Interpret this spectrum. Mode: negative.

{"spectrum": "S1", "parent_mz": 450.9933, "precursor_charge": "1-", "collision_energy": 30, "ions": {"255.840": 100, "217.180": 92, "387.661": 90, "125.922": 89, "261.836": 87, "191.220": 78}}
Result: Reads as inorganic or metal-containing ion. Observed at 11.1 min.

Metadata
Mass spectrometer: Thermo Q Exactive HF-X Orbitrap
Run type: pooled QC
Method: reversed phase C30, polarity switching
This injection: material: Blood (plasma); sample source: Plasma VLDL Fraction; sec fraction: QC Pool
Dataset: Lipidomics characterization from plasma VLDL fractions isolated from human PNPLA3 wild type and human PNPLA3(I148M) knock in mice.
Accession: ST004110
